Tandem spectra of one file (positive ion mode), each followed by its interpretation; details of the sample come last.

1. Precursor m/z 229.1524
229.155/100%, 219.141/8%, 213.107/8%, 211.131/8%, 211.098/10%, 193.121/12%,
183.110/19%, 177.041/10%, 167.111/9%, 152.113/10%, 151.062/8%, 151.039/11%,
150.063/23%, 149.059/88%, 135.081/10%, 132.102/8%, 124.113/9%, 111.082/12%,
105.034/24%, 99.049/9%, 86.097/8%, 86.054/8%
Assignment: Best ion formula, uncertain: C11H21N2O3+. This spectrum alone may not be enough to confirm it. Eluted at 1.1 min.

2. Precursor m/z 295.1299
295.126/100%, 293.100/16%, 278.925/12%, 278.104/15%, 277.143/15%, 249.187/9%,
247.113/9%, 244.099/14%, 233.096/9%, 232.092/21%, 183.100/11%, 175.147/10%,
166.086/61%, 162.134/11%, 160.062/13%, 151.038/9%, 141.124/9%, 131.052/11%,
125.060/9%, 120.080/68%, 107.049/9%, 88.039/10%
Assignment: Precursor loses NH3 to 278.104, C5H7NO3 to 166.086. Fragments with one fitting formula: 88.039 C3H6NO2+. Eluted at 1.9 min.

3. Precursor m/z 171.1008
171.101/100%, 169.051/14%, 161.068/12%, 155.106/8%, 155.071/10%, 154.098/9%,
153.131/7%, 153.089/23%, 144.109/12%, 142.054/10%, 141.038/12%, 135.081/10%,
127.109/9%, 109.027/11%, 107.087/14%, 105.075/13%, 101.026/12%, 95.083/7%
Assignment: Best ion formula, uncertain: C9H15O3+. A better scan would help confirm this. Eluted at 2.1 min.

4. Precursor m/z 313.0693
313.068/25% = C15H14NaO6+ precursor, 311.222/5%, 311.183/7%, 311.149/6%, 297.148/6%, 293.092/10%,
285.104/6%, 282.117/6%, 269.066/6%, 267.190/8%, 266.228/7%, 266.182/15%,
248.178/8%, 211.171/10%, 211.091/6%, 190.047/7%, 189.093/5%, 167.027/6%,
155.083/6%, 149.059/100% = C9H9O2+ (C6H5NaO4 lost), 109.048/8% = C3H9O4+, 107.087/7% = C8H11+
Assignment: Tentatively epicatechin, Oc1cc(O)c2c(c1)OC(c1ccc(O)c(O)c1)C(O)C2 (C15H14O6, [M+Na]+). Likely class: Flavonoids. This ion alone may not settle the call. Eluted at 2.1 min.

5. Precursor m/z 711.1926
711.190/59% = C35H35O16+ precursor, 579.150/65% = C30H27O12+ (C5H8O4 lost), 427.102/49% = C22H19O9+, 423.123/23% = C27H19O5+, 421.106/31% = C27H17O5+, 410.105/20% = C15H22O13+•,
409.091/40% = C22H17O8+, 347.139/27%, 292.092/25% = C15H16O6+•, 291.083/100%, 289.072/93% = C15H13O6+, 287.052/22%,
275.054/58% = C14H11O6+, 271.064/42%, 261.075/19% = C14H13O5+, 259.057/27%, 257.047/20%, 247.061/36% = C13H11O5+,
185.081/58% = C9H13O4+, 139.038/48% = C7H7O3+, 127.038/71% = C6H7O3+, 123.044/23% = C7H7O2+
Assignment: Ion C35H35O16+, likely [M+H]+ of C35H34O16; structure open. Likely class: Flavonoids. Eluted at 2.2 min.
Candidates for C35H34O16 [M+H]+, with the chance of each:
- 0.09 Oc1cc(O)c2c(c1)OC(c1ccc(O)c(O)c1)C(OC1OCC(O)C(O)C1O)C2c1c(O)cc(O)c2c1OC(c1ccc(O)c(O)c1)C(O)C2 (in silico)
- 0.07 Oc1cc(O)c2c(c1)OC(c1ccc(O)c(O)c1)C(O)C2c1c(OC2OCC(O)C(O)C2O)cc(O)c2c1OC(c1ccc(O)c(O)c1)C(O)C2
- 0.84 other

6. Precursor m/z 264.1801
264.182/70% = C12H26NO5+ precursor, 246.167/21%, 245.157/10%, 218.172/45%, 211.186/13%, 195.031/12%,
189.126/12%, 175.078/12%, 172.132/11% = C9H18NO2+ (C3H8O3 lost), 166.084/16%, 147.081/17%, 146.080/100% = C6H12NO3+ (C6H14O2 lost),
137.068/12%, 128.072/23% = C6H10NO2+ (C6H16O3 lost), 122.081/18% = C4H12NO3+ (C8H14O2 lost), 120.082/13% = C8H10N+ (C4H16O5 lost), 117.072/11%, 116.071/32% = C5H10NO2+ (C7H16O3 lost),
113.068/12%, 105.069/14% = C8H9+ (C4H17NO5 lost), 103.074/10% = C5H11O2+ (C7H15NO3 lost), 95.084/21%
Assignment: Best ion formula, uncertain: C12H26NO5+. Eluted at 2.2 min.

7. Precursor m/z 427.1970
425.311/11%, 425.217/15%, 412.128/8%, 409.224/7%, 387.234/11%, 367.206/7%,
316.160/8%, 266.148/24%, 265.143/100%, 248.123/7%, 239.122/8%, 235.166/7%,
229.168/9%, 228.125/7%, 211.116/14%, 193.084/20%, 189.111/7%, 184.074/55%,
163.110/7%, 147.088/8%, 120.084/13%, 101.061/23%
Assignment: Precursor loses C6H10O5 to 265.143. Fragments with one fitting formula: 101.061 C5H9O2+. Eluted at 2.6 min.

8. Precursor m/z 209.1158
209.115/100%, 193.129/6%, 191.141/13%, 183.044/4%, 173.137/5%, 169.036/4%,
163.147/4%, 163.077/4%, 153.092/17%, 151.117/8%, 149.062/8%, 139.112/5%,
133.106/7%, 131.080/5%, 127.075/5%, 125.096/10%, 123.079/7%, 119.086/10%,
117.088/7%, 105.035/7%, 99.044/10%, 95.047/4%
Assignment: Fragments with one fitting formula: 119.086 C9H11+. Eluted at 2.7 min.

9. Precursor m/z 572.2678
569.326/14%, 424.206/16%, 423.201/55% = C22H31O8+ (C5H11NO4 lost), 406.193/24%, 405.192/76% = C22H29O7+ (C5H13NO5 lost), 375.182/14% = C21H27O6+ (C6H15NO6 lost),
361.166/28% = C20H25O6+, 355.151/19%, 341.147/17% = C16H23NO7+•, 307.150/18% = C24H19+, 249.109/17%, 227.074/14% = C17H9N+•,
222.120/19%, 221.117/31% = C13H17O3+, 207.137/19% = C13H19O2+, 194.102/14% = C7H16NO5+, 193.084/100%, 181.082/14%,
181.049/40% = C9H9O4+, 177.091/49% = C11H13O2+, 167.068/87%, 163.078/19%
Assignment: Best ion formula, uncertain: C27H42NO12+. Eluted at 3.2 min.
Candidates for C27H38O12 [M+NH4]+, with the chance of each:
- 0.37 Ssioriside, COc1cc(CC(CO)C(COC2OCC(O)C(O)C2O)Cc2cc(OC)c(O)c(OC)c2)cc(OC)c1O
- 0.04 COc1cc(C(O)C(CO)Oc2c(CO)cc(CCCO)cc2OC)ccc1OC1OC(C)C(O)C(O)C1O
- 0.59 other

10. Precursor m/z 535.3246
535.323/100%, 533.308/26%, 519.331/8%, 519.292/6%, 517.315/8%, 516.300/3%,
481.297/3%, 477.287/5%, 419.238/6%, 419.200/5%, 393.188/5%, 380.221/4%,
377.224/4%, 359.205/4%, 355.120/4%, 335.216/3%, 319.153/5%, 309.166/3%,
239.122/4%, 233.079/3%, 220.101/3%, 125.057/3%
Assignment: Precursor loses H2O to 517.315. Eluted at 4.4 min.

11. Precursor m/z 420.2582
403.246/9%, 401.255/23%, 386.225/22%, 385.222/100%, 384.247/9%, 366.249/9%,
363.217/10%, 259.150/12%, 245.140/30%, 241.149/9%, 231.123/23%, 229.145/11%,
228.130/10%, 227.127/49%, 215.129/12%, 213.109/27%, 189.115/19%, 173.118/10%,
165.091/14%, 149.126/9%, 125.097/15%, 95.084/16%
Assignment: Precursor loses H2O + NH3 to 385.222. Ranked ion formulas (unconfirmed): C18H39NNaO8+ 0.75. The first would be C18H39NO8 as [M+Na]+. Assuming C18H39NNaO8+: fragments: 366.249 C17H36NO7+, 259.150 C11H24NaO5+, 231.123 C11H19O5+, 229.145 C12H21O4+, 215.129 C11H19O4+, 213.109 C9H18NaO4+, 173.118 C9H17O3+, 165.091 C10H13O2+, 125.097 C8H13O+. Eluted at 4.6 min.

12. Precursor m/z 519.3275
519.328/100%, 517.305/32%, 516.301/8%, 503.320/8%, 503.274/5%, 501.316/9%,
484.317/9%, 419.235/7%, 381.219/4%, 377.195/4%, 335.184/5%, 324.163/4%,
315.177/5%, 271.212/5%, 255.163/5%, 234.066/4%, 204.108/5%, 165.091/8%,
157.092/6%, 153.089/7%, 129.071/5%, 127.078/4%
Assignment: Best ion formula, uncertain: C28H48NaO7+. A better scan would help confirm this. Eluted at 5.0 min.

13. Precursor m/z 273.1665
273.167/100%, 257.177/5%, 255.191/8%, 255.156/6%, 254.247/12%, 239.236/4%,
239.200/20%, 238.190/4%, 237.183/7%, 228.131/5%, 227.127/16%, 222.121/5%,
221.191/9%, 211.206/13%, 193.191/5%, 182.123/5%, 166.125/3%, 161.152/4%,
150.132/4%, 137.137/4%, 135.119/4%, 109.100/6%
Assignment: Precursor loses H2O to 255.156. Eluted at 5.2 min.

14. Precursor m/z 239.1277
239.128/80% = C13H19O4+ precursor, 223.169/21%, 213.145/18%, 205.110/20%, 204.970/18%, 197.149/8%,
195.138/34% = C12H19O2+ (CO2 lost), 195.103/15% = C11H15O3+ (C2H4O lost), 181.081/18%, 175.117/22%, 164.081/15%, 163.112/19% = C11H15O+ (C2H4O3 lost),
163.075/100% = C10H11O2+ (C3H8O2 lost), 141.094/17%, 138.060/15%, 133.100/19% = C10H13+ (C3H6O4 lost), 130.982/14%, 121.100/17% = C9H13+ (C4H6O4 lost),
117.094/19%, 97.027/14% = C5H5O2+ (C8H14O2 lost)
Assignment: Best ion formula, uncertain: C13H19O4+. Eluted at 5.3 min.

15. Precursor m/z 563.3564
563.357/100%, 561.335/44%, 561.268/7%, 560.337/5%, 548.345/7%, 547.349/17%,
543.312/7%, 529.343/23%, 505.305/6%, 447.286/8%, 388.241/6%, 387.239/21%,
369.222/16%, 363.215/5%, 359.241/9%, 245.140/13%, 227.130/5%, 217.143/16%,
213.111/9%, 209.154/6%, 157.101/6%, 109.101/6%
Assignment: Fragments with one fitting formula: 157.101 C12H13+, 109.101 C8H13+. Eluted at 5.3 min.

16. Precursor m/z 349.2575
347.216/19%, 333.286/17%, 333.254/11%, 331.193/11%, 248.168/15%, 247.087/12%,
201.130/13%, 193.119/27%, 176.082/12%, 163.061/15% = C6H11O5+ (C12H26O lost), 157.122/17% = C9H17O2+ (C9H20O4 lost), 145.049/100% = C6H9O4+,
127.076/16% = C7H11O2+, 127.039/43% = C6H7O3+, 125.099/10%, 117.090/14% = C6H13O2+, 111.082/12%, 109.031/14%,
99.080/11% = C6H11O+, 97.029/16% = C5H5O2+, 86.030/12%, 85.030/62% = C4H5O2+
Assignment: Ion C18H37O6+, likely [M+H]+ of C18H36O6; structure open. Eluted at 5.4 min.
Candidates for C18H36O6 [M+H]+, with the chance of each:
- 0.46 Lauryl glucoside, CCCCCCCCCCCCOC1OC(CO)C(O)C(O)C1O
- 0.11 2-dodecan-2-yloxy-6-(hydroxymethyl)oxane-3,4,5-triol, CCCCCCCCCCC(C)OC1OC(CO)C(O)C(O)C1O
- 0.43 other

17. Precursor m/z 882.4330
882.433/100% = C40H68NO20+ precursor, 879.478/4%, 867.410/8%, 866.409/31% = C40H66O20+•, 865.406/56% = C40H65O20+ (NH3 lost), 821.382/10% = C38H61O19+ (C2H7NO lost),
611.357/3%, 605.276/4% = C28H45O14+, 477.229/3% = C29H33O6+, 434.206/6%, 433.208/29% = C20H33O10+, 390.185/6%,
389.183/13%, 371.171/3% = C18H27O8+, 345.156/4%, 311.129/3% = C19H19O4+, 265.120/4%, 261.134/8% = C12H21O6+,
217.108/38% = C10H17O5+, 199.096/4% = C10H15O4+, 173.081/16% = C8H13O4+, 155.069/24% = C8H11O3+
Assignment: Best ion formula, uncertain: C40H68NO20+. Eluted at 5.5 min.

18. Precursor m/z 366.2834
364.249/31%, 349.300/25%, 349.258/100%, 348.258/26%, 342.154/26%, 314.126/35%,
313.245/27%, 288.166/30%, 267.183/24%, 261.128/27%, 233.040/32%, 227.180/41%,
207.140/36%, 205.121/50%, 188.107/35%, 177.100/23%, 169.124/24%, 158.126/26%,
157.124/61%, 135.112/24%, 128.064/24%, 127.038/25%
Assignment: Best ion formula, uncertain: C18H40NO6+. A better scan would help confirm this. Eluted at 5.7 min.

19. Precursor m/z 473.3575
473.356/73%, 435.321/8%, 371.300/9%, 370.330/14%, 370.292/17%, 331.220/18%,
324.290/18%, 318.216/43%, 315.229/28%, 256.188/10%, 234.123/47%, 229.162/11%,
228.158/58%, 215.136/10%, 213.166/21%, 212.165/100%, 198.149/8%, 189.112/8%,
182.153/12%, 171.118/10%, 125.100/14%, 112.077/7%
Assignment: Fragments with one fitting formula: 171.118 C13H15+, 112.077 C6H10NO+. Ranked ion formulas (unconfirmed): C25H49N2O6+ 0.25. Eluted at 5.7 min.

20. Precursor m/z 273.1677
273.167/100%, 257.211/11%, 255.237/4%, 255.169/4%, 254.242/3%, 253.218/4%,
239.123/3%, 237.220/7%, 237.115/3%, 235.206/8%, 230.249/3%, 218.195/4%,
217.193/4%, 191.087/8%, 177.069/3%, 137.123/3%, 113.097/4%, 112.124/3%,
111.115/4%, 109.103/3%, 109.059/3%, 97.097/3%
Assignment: Precursor loses C6H10O5 to 111.115. Eluted at 6.0 min.

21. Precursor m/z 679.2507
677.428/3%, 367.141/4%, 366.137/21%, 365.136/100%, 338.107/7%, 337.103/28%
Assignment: Ranked ion formulas (unconfirmed): C38H40NaO10+ 0.13. Eluted at 6.3 min.

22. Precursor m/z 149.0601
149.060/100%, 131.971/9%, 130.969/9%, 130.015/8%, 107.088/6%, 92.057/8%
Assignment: Best ion formula, uncertain: C9H9O2+. A better scan would help confirm this. Eluted at 6.4 min.

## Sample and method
Study organism: Homo sapiens
Acquired on: maXis
Preparation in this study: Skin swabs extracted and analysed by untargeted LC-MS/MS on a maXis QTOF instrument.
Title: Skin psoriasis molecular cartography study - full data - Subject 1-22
